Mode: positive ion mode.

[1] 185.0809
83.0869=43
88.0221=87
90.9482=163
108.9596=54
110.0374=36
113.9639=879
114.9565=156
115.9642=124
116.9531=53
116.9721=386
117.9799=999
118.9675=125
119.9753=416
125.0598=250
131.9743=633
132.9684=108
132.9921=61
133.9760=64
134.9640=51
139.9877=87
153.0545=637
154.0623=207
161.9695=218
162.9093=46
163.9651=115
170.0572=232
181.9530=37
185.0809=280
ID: C9H13O4+; most likely C9H12O4 as [M+H]+. No structure assigned. Some main peaks are unassigned, so the spectrum may be mixed. Observed at 0.1 min.

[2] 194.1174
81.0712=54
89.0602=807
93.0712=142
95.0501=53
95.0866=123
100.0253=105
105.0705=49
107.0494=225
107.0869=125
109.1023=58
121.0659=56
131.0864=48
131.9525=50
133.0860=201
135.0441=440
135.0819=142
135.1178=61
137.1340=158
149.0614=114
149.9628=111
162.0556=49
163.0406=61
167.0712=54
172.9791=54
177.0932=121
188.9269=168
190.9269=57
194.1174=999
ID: Composition C11H16NO2+; not identified further. A better scan would help confirm this. Observed at 0.1 min.

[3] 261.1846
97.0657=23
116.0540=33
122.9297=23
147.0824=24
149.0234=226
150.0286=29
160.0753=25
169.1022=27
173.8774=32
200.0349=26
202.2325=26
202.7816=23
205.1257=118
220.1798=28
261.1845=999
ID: Best ion formula, uncertain: C17H25O2+. A better scan would help confirm this. Observed at 0.3 min.

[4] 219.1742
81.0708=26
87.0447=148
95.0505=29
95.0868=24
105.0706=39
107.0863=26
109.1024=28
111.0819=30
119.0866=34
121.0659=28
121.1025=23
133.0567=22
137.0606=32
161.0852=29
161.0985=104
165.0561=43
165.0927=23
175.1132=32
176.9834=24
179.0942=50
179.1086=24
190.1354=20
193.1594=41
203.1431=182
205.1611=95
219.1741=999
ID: Best ion formula, uncertain: C15H23O+. Observed at 0.2 min.

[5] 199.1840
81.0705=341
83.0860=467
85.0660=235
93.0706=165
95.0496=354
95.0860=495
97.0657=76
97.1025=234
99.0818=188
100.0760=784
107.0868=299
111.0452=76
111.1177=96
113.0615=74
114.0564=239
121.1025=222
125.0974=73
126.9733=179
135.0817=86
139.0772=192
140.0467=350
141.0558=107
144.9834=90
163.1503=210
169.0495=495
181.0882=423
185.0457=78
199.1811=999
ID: No formula scored well. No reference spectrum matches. Observed at 0.1 min.

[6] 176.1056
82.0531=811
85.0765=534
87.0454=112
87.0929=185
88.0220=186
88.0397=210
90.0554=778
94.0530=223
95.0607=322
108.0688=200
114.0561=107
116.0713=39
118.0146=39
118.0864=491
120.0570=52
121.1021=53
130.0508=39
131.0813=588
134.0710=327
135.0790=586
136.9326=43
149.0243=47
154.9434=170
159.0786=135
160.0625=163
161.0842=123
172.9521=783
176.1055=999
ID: Precursor loses NH3 to 159.0786. Fragments with one fitting formula: 134.0710 C7H8N3+. No formula scored well. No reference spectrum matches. Observed at 0.1 min.

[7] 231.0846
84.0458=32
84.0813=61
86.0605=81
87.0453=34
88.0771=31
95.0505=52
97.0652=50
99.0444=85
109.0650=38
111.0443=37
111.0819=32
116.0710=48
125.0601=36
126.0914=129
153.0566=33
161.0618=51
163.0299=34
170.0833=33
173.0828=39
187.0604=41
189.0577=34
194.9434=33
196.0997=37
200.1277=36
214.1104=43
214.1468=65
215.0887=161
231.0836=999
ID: Fragments with one fitting formula: 126.0914 C7H12NO+, 111.0443 C6H7O2+, 109.0650 C7H9O+, 86.0605 C4H8NO+, 84.0813 C5H10N+. No formula scored well. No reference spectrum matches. Observed at 0.5 min.

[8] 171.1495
81.0710=21
83.0861=142 [C6H11+ loss of C3H8N2O]
89.0714=683 [C3H9N2O+ loss of C6H10]
90.0554=100
97.0658=31
97.1024=49
98.0612=22
99.0454=39
100.1124=68 [C6H14N+ loss of C3H5NO]
107.0869=51
109.0773=21
109.1026=41
111.0442=135
111.0816=34
116.0708=202
125.0976=46
126.1037=23
128.1447=39
130.9677=22
139.0388=192
147.9710=51
148.9769=84
149.9420=43
155.0835=68
171.1491=999 [precursor]
ID: C9H19N2O+; most likely C9H18N2O as [M+H]+. No structure assigned. Observed at 0.1 min.
Structure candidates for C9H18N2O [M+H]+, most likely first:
- 0.24 3-Cyclohexyl-1,1-dimethylurea, CN(C)C(=O)NC1CCCCC1
- 0.05 1-Cyclohexyl-3-ethylurea, CCNC(=O)NC1CCCCC1
- 0.71 not listed

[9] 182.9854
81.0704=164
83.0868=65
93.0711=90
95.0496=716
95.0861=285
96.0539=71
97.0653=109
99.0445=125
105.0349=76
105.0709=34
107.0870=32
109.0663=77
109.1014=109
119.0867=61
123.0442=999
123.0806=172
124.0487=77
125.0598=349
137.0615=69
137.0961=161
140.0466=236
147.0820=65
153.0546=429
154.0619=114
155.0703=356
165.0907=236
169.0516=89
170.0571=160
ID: Likely iron adduct ion: FeC5H7N2O2+. A better scan would help confirm this. Observed at 0.2 min.

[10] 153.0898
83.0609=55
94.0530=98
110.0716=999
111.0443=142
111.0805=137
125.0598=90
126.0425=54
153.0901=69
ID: C9H13O2+; most likely C9H12O2 as [M+H]+. No structure assigned. Observed at 0.3 min.

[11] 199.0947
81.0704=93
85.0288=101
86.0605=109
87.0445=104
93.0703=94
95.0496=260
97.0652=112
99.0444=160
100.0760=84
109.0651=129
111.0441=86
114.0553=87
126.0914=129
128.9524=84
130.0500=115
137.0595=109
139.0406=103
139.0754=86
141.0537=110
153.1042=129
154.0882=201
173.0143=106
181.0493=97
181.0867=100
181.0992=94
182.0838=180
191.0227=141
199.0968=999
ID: Fragments with one fitting formula: 130.0500 C5H8NO3+, 126.0914 C7H12NO+, 111.0441 C6H7O2+, 87.0445 C4H7O2+. No formula scored well. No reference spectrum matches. Observed at 0.5 min.

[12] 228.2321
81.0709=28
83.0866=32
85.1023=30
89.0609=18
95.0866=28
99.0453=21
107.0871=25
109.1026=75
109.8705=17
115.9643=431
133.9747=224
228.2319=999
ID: Composition C14H30NO+; not identified further. A better scan would help confirm this. Observed at 0.1 min.

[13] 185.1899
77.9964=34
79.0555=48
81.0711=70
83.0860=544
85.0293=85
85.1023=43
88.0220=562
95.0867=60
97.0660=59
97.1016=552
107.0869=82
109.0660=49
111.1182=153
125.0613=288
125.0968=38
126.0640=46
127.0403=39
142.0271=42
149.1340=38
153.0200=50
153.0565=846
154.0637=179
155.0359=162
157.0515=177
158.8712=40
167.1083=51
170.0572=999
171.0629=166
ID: C12H25O+; most likely C12H24O as [M+H]+. No structure assigned. Some main peaks are unassigned, so the spectrum may be mixed. Observed at 0.4 min.

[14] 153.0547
79.0555=45
81.0712=51
85.9467=58
90.9492=47
93.0339=161 [C6H5O+ loss of C2H4O2]
93.0714=65
95.0496=149 [C6H7O+ loss of C2H2O2]
95.0869=58
103.9565=62
107.0870=66
109.0662=48
110.0365=63
110.0716=159
111.0443=999 [C6H7O2+ loss of C2H2O]
111.0799=195
112.0491=73
113.9652=211
119.9525=62
123.0443=77 [C7H7O2+ loss of CH2O]
124.0875=71
125.0598=651 [C7H9O2+ loss of CO]
126.0630=65
126.9737=54
131.9527=59
131.9758=125
135.0804=70
149.9634=135
153.0546=377 [precursor]
ID: Tentatively Vanillin, COc1cc(C=O)ccc1O or a related isomer (C8H8O3, [M+H]+). Observed at 0.1 min.
Structure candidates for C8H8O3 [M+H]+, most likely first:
- 0.15 Vanillin, COc1cc(C=O)ccc1O
- 0.04 Ortho-Vanillin, COc1cccc(C=O)c1O
- 0.81 not listed

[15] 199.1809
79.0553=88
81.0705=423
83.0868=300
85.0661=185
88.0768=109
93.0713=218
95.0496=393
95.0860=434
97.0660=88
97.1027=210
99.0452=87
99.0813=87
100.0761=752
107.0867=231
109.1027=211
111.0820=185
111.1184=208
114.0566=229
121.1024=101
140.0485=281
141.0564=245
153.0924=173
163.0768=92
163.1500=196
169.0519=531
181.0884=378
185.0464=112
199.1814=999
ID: Best ion formula, uncertain: C11H23N2O+. The call may need more than this one scan. Observed at 0.2 min.

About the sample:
Source given for the study: drinking fountain
MS platform: Q Exactive
Preparation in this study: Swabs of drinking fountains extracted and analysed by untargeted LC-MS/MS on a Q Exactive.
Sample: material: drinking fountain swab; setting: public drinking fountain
Title: Wide MS Course Human Habitat Group 5
MassIVE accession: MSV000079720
